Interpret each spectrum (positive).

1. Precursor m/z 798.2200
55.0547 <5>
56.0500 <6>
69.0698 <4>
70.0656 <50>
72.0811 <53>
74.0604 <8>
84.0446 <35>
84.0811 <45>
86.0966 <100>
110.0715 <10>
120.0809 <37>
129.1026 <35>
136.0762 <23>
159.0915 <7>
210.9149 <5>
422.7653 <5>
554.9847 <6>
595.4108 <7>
Fragments with one fitting formula: 120.0809 C8H10N+, 86.0966 C5H12N+, 84.0811 C5H10N+, 72.0811 C4H10N+, 70.0656 C4H8N+. Possible markers: 120.0809 (phenylalanine immonium), 86.0966 (leucine or isoleucine immonium), 84.0811 (lysine or pipecolate immonium). tR 5.6 min.

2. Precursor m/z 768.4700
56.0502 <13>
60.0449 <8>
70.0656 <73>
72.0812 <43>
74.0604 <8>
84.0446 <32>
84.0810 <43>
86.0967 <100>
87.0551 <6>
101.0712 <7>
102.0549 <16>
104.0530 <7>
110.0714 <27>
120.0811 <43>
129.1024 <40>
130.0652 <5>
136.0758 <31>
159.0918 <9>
Fragments with one fitting formula: 120.0811 C8H10N+, 86.0967 C5H12N+, 84.0810 C5H10N+, 72.0812 C4H10N+, 70.0656 C4H8N+. Possible markers: 120.0811 (phenylalanine immonium), 86.0967 (leucine or isoleucine immonium), 84.0810 (lysine or pipecolate immonium). tR 5.4 min.

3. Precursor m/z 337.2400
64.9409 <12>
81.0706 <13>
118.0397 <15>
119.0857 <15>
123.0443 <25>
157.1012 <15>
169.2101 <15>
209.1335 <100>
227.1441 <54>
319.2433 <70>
Fragments with one fitting formula: 123.0443 C7H7O2+, 119.0857 C9H11+, 118.0397 C6H4N3+, 81.0706 C6H9+. tR 5.5 min.

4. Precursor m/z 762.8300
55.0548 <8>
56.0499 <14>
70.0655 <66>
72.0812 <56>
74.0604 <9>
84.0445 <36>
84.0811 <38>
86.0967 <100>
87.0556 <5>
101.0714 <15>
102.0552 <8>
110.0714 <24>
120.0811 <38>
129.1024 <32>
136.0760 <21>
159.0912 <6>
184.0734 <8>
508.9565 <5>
Fragments with one fitting formula: 120.0811 C8H10N+, 86.0967 C5H12N+, 84.0811 C5H10N+, 72.0812 C4H10N+, 70.0655 C4H8N+. Possible markers: 120.0811 (phenylalanine immonium), 84.0811 (lysine or pipecolate immonium), 70.0655 (proline immonium). tR 5.3 min.

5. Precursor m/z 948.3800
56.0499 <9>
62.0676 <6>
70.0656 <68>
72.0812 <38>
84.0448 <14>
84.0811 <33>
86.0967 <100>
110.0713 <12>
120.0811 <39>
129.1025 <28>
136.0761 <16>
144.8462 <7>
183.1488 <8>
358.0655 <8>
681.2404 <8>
Fragments with one fitting formula: 120.0811 C8H10N+, 86.0967 C5H12N+, 84.0811 C5H10N+, 72.0812 C4H10N+, 70.0656 C4H8N+. Possible markers: 120.0811 (phenylalanine immonium), 86.0967 (leucine or isoleucine immonium), 84.0811 (lysine or pipecolate immonium). tR 5.7 min.

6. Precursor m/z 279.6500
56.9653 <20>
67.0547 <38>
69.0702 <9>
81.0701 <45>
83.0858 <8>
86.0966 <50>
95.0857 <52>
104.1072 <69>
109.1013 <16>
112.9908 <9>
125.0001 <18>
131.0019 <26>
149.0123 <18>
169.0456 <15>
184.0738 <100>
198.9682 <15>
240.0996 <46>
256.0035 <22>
Fragments with one fitting formula: 69.0702 C5H9+, 67.0547 C5H7+. tR 6.6 min.

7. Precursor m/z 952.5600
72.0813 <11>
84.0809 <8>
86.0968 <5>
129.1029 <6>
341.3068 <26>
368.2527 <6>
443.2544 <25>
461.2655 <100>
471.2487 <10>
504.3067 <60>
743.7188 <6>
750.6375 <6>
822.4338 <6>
Fragments with one fitting formula: 86.0968 C5H12N+, 84.0809 C5H10N+, 72.0813 C4H10N+. tR 6.7 min.

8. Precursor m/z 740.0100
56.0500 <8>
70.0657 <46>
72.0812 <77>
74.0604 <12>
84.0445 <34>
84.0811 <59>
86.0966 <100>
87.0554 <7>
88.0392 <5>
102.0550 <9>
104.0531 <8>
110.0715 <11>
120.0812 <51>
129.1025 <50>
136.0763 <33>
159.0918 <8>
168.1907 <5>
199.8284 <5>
Fragments with one fitting formula: 120.0812 C8H10N+, 86.0966 C5H12N+, 84.0811 C5H10N+, 72.0812 C4H10N+, 70.0657 C4H8N+. Possible markers: 120.0812 (phenylalanine immonium), 86.0966 (leucine or isoleucine immonium), 84.0811 (lysine or pipecolate immonium). tR 5.6 min.

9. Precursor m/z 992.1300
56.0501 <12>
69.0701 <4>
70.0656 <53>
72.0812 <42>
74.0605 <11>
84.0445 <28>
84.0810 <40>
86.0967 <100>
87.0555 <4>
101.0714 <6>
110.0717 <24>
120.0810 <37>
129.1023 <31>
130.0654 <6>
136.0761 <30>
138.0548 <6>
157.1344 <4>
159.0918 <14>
Fragments with one fitting formula: 120.0810 C8H10N+, 86.0967 C5H12N+, 84.0810 C5H10N+, 72.0812 C4H10N+, 70.0656 C4H8N+. Possible markers: 120.0810 (phenylalanine immonium), 86.0967 (leucine or isoleucine immonium), 84.0810 (lysine or pipecolate immonium). tR 5.3 min.

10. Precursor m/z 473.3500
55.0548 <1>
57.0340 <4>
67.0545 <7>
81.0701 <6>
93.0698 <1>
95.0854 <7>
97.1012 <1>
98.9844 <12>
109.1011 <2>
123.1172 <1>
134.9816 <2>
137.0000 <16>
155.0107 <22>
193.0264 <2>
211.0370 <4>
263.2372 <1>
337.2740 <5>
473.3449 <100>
Fragments with one fitting formula: 109.1011 C8H13+, 95.0854 C7H11+, 81.0701 C6H9+, 67.0545 C5H7+, 57.0340 C3H5O+. tR 6.9 min.

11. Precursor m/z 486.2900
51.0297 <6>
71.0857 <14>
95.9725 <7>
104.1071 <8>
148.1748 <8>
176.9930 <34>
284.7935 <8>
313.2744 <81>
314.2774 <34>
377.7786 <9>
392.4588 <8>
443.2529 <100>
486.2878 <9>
Tentative composition C22H46O9P+. What was isolated is the M+1 isotope of that ion. tR 6.6 min.

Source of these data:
Organism: Mus musculus
Mass spectrometer: Q Exactive
Preparation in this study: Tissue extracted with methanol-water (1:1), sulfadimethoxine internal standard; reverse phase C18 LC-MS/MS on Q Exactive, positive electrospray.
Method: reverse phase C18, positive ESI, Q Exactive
Extract: methanol-water (1:1)
Material: duodenum
Dataset: ABX 3D Mouse Plates 1-16
